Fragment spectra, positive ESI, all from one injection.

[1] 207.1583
83.0850 <8> C6H11+ / 89.0592 <100> C4H9O2+ / 101.0955 <16> C6H13O+ / 107.0697 <10> C4H11O3+ / 133.0854 <25> C6H13O3+ / 145.1216 <5> C8H17O2+ / 147.0801 <6> / 147.1163 <7> / 151.0958 <21> C6H15O4+ / 161.0953 <8> /
161.1318 <6> / 165.0903 <9> / 189.0898 <7> / 189.1263 <7>
Annotation: [M+H]+ of C10H22O4; best candidate, uncertain: Triethylene glycol monobutyl ether, CCCCOCCOCCOCCO. tR 4.8 min.
Candidates for C10H22O4 [M+H]+, with the chance of each: Triethylene glycol monobutyl ether, CCCCOCCOCCOCCO 0.64 | other 0.36

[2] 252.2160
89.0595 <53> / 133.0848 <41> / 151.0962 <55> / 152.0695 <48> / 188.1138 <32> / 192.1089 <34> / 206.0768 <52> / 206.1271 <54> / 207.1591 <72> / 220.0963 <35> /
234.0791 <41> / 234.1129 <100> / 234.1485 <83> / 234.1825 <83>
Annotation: Ion formula probably C12H30NO4+. tR 4.8 min.

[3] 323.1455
153.0520 <2> C6H10NaO3+ / 193.0837 <1> / 207.0986 <1> C10H16NaO3+ / 259.1312 <1> / 261.1457 <2> C14H22NaO3+ / 263.0879 <1> C12H16NaO5+ / 263.1258 <3> C15H19O4+ / 277.1419 <2> / 279.1209 <1> / 287.1263 <1> /
291.1195 <2> C14H20NaO5+ / 305.1356 <6> C15H22NaO5+ / 305.1727 <1> / 323.1449 <100> C15H24NaO6+ (precursor)
Annotation: Ion formula probably C15H24NaO6+. A better scan would help confirm this. tR 4.9 min.

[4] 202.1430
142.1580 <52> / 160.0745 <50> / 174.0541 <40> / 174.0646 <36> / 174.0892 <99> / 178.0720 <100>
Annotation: Ion formula probably C10H20NO3+. A better scan would help confirm this. tR 4.9 min.

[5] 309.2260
57.0331 <6> C3H5O+ / 59.0487 <100> C3H7O+ / 99.0799 <5> C6H11O+ / 117.0904 <74> C6H13O2+ / 175.1325 <10> C9H19O3+ / 193.0838 <5> / 245.1218 <5> / 249.1152 <17> / 251.1307 <6> / 263.1323 <8> /
273.1553 <5> / 277.1112 <10> / 291.1249 <13> / 291.1652 <15>
Annotation: Likely PPG (5), CC(O)COC(C)COC(C)COC(C)COC(C)CO or a close isomer (C15H32O6, [M+H]+). Likely class: Organooxygen compounds. A better scan would help confirm this. tR 5.0 min.
Candidates for C15H32O6 [M+H]+, with the chance of each: PPG (5), CC(O)COC(C)COC(C)COC(C)COC(C)CO 0.38 | CC(O)COC(C)COCC(C)OCC(C)OCC(C)O 0.08 | 2-[2,2-bis(1-hydroxypropan-2-yloxymethyl)butoxy]propan-1-ol, CCC(COC(C)CO)(COC(C)CO)COC(C)CO 0.03 | other 0.51

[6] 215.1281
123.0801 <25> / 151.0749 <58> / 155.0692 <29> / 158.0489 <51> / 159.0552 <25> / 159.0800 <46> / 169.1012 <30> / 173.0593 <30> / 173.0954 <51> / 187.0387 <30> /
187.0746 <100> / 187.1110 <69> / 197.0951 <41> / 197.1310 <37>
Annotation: Fragments with one fitting formula: 155.0692 C8H11O3+, 123.0801 C8H11O+. tR 5.0 min.

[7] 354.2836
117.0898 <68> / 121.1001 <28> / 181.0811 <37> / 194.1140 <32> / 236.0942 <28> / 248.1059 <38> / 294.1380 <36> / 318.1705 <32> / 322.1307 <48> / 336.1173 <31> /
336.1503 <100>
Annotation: The ion is C17H40NO6+. A better scan would help confirm this. tR 5.0 min.

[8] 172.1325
67.0545 <7> C5H7+ / 109.1005 <82> C8H13+ / 119.0849 <9> C9H11+ / 129.0694 <100> / 137.0959 <9> C9H13O+ / 144.0887 <9> / 154.1221 <49> C9H16NO+ / 155.0478 <14> / 155.1058 <46> C9H15O2+ / 157.0637 <7> /
157.0985 <9> / 172.1329 <60> C9H18NO2+ (precursor)
Annotation: The ion is C9H18NO2+. tR 5.2 min.

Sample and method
Source given for the study: environmental samples
MS platform: LTQ Orbitrap Elite
Study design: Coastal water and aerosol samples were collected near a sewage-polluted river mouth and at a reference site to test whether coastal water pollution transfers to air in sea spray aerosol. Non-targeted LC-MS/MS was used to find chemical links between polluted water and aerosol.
Sample: material: sea spray aerosol on filter
Data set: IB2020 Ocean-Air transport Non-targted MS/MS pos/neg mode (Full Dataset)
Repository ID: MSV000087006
